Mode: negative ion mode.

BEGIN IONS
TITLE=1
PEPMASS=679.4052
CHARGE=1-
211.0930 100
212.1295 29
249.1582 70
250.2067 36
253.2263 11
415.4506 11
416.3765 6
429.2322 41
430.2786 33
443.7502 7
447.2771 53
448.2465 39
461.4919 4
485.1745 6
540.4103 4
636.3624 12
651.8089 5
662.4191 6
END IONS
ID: Tentative composition C37H59O11-. This ion alone may not settle the call. Much of the strong signal is not assigned to this ion. tR 94.8 min. CE 35.

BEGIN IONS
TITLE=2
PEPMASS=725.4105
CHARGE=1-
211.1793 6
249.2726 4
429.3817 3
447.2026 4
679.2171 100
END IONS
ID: Tentative composition C38H61O13-. A better scan would help confirm this. Much of the strong signal is not assigned to this ion. tR 94.8 min. CE 35.

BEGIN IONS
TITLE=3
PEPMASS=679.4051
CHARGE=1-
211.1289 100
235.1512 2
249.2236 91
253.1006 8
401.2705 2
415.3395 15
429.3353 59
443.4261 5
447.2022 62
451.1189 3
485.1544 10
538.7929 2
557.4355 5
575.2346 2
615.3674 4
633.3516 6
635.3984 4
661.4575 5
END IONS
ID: Tentative composition C37H59O11-. This ion alone may not settle the call. tR 94.8 min. CE 35.

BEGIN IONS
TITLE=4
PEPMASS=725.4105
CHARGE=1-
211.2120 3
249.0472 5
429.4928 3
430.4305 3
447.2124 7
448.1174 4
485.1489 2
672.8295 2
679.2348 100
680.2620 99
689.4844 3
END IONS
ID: Tentative composition C38H61O13-. A better scan would help confirm this. Much of the strong signal is not assigned to this ion. tR 94.8 min. CE 35.

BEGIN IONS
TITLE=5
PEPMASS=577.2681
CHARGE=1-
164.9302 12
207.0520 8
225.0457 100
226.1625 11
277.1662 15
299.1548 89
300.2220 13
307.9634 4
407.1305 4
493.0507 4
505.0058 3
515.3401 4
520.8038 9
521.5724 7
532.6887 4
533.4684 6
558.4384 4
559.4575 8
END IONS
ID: Candidate ion formulas, none certain: C27H47O9P2- (57% of fragment height). tR 94.8 min. CE 35.

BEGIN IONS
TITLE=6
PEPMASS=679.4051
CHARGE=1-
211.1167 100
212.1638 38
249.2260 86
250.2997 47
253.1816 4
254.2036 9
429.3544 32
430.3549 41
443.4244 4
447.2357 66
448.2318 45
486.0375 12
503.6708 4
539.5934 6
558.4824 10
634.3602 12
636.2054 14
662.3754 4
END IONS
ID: Tentative composition C37H59O11-. This ion alone may not settle the call. tR 94.8 min. CE 35.

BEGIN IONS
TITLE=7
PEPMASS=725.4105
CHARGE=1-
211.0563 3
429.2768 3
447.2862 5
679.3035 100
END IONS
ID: Tentative composition C38H61O13-. A better scan would help confirm this. Much of the strong signal is not assigned to this ion. tR 94.8 min. CE 35.

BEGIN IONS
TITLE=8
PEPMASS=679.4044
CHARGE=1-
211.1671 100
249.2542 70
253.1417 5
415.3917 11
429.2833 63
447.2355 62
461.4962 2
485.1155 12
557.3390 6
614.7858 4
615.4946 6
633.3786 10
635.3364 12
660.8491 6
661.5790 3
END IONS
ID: Tentative composition C37H59O11-. This ion alone may not settle the call. Much of the strong signal is not assigned to this ion. tR 94.8 min. CE 35.

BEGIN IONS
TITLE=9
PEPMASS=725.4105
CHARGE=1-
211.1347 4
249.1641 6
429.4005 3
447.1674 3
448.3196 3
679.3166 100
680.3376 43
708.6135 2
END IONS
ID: Tentative composition C38H61O13-. A better scan would help confirm this. Much of the strong signal is not assigned to this ion. tR 94.8 min. CE 35.

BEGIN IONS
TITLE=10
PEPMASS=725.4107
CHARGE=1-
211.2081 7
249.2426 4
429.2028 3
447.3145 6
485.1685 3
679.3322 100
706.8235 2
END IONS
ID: Tentative composition C38H61O13-. A better scan would help confirm this. Much of the strong signal is not assigned to this ion. tR 94.9 min. CE 35.

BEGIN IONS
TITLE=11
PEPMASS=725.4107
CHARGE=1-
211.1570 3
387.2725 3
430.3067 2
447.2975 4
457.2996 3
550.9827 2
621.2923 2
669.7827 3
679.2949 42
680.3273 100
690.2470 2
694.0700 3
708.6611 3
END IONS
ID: Tentative composition C38H61O13-. A better scan would help confirm this. Much of the strong signal is not assigned to this ion. tR 94.9 min. CE 35.

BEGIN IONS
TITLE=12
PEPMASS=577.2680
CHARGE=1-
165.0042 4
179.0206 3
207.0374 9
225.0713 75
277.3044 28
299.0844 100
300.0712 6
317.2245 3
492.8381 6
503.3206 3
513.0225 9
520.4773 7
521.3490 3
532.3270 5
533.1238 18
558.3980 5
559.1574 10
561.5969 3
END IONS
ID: Candidate ion formulas, none certain: C27H47O9P2- (50% of fragment height); C29H42N2O8P- (47% of fragment height). tR 94.9 min. CE 35.

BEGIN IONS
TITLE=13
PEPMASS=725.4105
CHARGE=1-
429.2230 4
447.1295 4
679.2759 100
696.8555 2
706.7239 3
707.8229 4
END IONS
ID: Tentative composition C38H61O13-. A better scan would help confirm this. Much of the strong signal is not assigned to this ion. tR 94.9 min. CE 35.

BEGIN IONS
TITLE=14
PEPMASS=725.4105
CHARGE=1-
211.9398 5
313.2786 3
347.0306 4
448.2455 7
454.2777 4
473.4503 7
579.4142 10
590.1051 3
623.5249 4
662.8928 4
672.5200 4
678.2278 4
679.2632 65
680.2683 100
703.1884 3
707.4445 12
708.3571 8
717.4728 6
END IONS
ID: Tentative composition C38H61O13-. A better scan would help confirm this. Much of the strong signal is not assigned to this ion. tR 94.9 min. CE 35.

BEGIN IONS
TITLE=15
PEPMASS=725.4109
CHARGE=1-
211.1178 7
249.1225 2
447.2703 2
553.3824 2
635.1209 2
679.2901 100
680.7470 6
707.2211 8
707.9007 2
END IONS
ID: Tentative composition C38H61O13-. A better scan would help confirm this. Much of the strong signal is not assigned to this ion. tR 95.0 min. CE 35.

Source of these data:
Listed for the study as a whole: Petroselinum crispum, blank sample
Instrument: LTQ-FT (Thermo Fisher Scientific)
Run details: cultivar: Paramount; tissue: shoot; treatment: cultivation shelf grown; organism: Petroselinum crispum
Dataset: LC-MS analysis of parsley
